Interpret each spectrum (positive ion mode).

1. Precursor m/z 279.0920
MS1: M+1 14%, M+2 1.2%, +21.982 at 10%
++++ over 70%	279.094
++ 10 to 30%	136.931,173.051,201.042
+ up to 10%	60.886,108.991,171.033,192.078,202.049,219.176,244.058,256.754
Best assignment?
Ion formula C18H16OP+; adduct and structure open. Retention 449 s. CE 10.

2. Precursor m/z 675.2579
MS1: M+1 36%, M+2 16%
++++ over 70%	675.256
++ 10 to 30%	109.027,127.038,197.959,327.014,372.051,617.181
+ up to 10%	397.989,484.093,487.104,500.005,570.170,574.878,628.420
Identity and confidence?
Best ion formula, uncertain: C32H44NaO14+. Confidence 0.57. Retention 454 s. CE 10.
Annotated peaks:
- 675.256: precursor
- 617.181: C28H34NaO14+ (C4H10 lost)
- 127.038: C6H7O3+
- 109.027: C6H5O2+

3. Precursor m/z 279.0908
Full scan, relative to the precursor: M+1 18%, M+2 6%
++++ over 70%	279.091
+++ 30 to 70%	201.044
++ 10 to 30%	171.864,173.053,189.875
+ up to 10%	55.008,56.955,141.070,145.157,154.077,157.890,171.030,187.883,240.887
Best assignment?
Ion formula C18H16OP+; adduct and structure open. Retention 456 s. CE 10.

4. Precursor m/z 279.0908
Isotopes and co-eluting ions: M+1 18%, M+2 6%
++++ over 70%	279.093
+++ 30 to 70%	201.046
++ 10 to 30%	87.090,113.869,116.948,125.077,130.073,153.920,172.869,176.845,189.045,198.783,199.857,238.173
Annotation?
[M+H]+ of C18H15OP, probably Triphenylphosphine oxide, O=P(c1ccccc1)(c1ccccc1)c1ccccc1. Much of the strong signal is not assigned to this ion. Retention 457 s. CE 10.

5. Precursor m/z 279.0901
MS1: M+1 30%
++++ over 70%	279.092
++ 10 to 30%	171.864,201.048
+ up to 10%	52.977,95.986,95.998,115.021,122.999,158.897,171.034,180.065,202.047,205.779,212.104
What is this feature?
Ion formula C18H16OP+; adduct and structure open. Retention 457 s. CE 10.

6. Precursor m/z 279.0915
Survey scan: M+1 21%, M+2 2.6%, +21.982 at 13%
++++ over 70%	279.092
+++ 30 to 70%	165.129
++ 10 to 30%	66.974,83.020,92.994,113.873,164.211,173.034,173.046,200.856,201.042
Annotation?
Best ion formula, uncertain: C18H16OP+. Much of the strong signal is not assigned to this ion. Retention 460 s. CE 10.

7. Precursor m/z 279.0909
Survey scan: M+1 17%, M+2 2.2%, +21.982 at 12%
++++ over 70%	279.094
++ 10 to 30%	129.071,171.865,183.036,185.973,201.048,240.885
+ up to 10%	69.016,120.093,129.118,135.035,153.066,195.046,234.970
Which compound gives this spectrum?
Best ion formula, uncertain: C18H16OP+. Retention 462 s. CE 10.

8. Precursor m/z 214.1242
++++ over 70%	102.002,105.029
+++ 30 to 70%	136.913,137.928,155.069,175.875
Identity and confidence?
Ion formula C11H20NOS+; adduct and structure open. Much of the strong signal is not assigned to this ion. Retention 463 s. CE 10.

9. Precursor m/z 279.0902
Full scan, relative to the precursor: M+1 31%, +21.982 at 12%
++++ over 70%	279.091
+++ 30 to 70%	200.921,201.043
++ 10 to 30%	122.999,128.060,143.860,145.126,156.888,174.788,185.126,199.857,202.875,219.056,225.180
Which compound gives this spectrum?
Ion formula C18H16OP+; adduct and structure open. A better scan would help confirm this. Much of the strong signal is not assigned to this ion. Retention 463 s. CE 10.

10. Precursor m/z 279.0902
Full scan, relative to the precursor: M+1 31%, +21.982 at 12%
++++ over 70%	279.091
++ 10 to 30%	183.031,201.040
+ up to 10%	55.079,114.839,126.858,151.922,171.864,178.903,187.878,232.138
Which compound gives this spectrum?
Best ion formula, uncertain: C18H16OP+. Retention 464 s. CE 10.

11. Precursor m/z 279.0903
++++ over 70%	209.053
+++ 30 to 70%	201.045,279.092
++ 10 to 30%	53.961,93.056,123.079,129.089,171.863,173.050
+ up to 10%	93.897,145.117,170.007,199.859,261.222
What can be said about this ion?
Best ion formula, uncertain: C18H16OP+. Retention 465 s. CE 10.

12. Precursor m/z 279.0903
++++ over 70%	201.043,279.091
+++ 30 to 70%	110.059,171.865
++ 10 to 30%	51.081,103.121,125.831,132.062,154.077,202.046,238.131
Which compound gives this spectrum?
Best ion formula, uncertain: C18H16OP+. Much of the strong signal is not assigned to this ion. Retention 465 s. CE 10.

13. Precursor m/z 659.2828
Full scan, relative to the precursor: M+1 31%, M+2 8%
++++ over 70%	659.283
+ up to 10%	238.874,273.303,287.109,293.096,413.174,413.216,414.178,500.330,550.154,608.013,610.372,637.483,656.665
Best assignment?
Best ion formula, uncertain: C29H48NaO15+. Retention 466 s. CE 10.

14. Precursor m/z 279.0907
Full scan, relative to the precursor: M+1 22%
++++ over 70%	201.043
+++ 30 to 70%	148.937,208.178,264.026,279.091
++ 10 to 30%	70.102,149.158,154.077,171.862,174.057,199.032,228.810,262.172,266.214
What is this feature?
Best ion formula, uncertain: C18H16OP+. Much of the strong signal is not assigned to this ion. Retention 467 s. CE 10.

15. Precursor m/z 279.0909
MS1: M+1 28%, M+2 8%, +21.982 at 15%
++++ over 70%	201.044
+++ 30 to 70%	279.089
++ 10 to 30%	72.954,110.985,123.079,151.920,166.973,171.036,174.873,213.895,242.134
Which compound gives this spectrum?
Best ion formula, uncertain: C18H16OP+. Much of the strong signal is not assigned to this ion. Retention 468 s. CE 10.

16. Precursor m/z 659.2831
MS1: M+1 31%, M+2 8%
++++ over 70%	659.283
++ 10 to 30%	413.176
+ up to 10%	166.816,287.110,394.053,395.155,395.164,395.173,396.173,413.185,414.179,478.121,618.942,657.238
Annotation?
Best ion formula, uncertain: C29H48NaO15+. Retention 468 s. CE 10.

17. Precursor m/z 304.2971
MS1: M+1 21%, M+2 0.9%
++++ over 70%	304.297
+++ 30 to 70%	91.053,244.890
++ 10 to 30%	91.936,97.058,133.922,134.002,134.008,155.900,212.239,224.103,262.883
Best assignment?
Best ion formula, uncertain: C21H38N+. Retention 468 s. CE 10.

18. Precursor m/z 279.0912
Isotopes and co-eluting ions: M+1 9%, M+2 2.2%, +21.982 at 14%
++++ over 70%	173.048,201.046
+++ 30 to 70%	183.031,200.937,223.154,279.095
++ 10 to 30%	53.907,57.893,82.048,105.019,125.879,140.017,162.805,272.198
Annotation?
Tentatively Triphenylphosphine oxide, O=P(c1ccccc1)(c1ccccc1)c1ccccc1 or a related isomer (C18H15OP, [M+H]+). Much of the strong signal is not assigned to this ion. Retention 469 s. CE 10.

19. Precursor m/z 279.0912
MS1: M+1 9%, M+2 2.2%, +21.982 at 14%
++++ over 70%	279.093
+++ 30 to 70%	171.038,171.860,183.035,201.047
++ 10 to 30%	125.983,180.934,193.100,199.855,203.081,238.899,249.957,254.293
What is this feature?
Best ion formula, uncertain: C18H16OP+. Much of the strong signal is not assigned to this ion. Retention 470 s. CE 10.

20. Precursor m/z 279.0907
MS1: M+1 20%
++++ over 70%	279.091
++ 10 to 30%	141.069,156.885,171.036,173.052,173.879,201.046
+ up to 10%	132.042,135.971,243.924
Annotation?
Tentatively Triphenylphosphine oxide, O=P(c1ccccc1)(c1ccccc1)c1ccccc1 (C18H15OP, [M+H]+). Retention 471 s. CE 10.

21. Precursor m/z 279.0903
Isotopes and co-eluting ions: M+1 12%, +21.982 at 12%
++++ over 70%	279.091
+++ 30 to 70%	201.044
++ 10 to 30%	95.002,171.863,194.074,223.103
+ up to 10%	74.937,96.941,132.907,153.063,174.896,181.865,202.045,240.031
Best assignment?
[M+H]+ of C18H15OP, probably Triphenylphosphine oxide, O=P(c1ccccc1)(c1ccccc1)c1ccccc1. Retention 472 s. CE 10.

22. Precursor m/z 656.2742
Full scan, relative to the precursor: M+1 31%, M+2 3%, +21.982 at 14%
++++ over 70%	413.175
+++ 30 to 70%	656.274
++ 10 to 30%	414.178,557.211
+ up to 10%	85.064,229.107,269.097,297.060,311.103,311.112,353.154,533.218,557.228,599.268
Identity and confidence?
Likely multiply charged ion. This ion alone may not settle the call. Confidence 0.90. Retention 474 s. CE 10.

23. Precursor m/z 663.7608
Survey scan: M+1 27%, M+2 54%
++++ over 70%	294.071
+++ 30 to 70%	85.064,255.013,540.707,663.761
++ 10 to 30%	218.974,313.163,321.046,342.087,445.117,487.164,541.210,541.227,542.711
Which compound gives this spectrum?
Likely multiply charged ion. This ion alone may not settle the call. Confidence 0.90. Retention 474 s. CE 10.

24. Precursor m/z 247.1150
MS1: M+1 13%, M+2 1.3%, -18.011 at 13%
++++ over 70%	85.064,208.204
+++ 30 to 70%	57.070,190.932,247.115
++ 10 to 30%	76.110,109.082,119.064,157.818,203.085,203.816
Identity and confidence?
Neutral losses: C6H10O5 to 85.064. Retention 474 s. CE 10.

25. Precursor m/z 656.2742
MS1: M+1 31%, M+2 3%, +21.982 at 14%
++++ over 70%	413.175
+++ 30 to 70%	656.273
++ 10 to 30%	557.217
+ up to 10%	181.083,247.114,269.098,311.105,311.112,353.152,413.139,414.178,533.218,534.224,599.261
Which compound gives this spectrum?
Likely multiply charged ion. This ion alone may not settle the call. Confidence 0.90. Retention 475 s. CE 10.

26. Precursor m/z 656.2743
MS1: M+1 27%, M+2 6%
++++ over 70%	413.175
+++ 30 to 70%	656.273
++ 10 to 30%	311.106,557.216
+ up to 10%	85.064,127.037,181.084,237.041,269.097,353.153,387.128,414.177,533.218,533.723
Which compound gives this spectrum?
Likely multiply charged ion. This ion alone may not settle the call. Confidence 0.90. Retention 476 s. CE 10.

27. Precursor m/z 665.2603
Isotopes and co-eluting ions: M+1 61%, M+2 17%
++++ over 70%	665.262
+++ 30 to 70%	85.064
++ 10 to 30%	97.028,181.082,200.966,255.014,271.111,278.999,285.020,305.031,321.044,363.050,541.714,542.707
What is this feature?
Likely multiply charged ion. This ion alone may not settle the call. Confidence 0.90. Retention 477 s. CE 10.

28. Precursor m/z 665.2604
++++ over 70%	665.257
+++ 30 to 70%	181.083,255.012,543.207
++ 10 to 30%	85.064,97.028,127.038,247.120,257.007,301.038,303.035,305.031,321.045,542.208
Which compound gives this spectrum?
Likely multiply charged ion. This ion alone may not settle the call. Confidence 0.90. The spectrum may be mixed. Retention 478 s. CE 10.

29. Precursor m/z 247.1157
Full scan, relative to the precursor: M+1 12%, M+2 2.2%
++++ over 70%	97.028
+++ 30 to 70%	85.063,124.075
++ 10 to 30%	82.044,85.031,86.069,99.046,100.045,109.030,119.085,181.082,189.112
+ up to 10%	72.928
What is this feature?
Best ion formula, uncertain: C11H19O6+. Much of the strong signal is not assigned to this ion. Retention 478 s. CE 10.

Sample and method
Acquired on: Waters SYNAPT G2-S
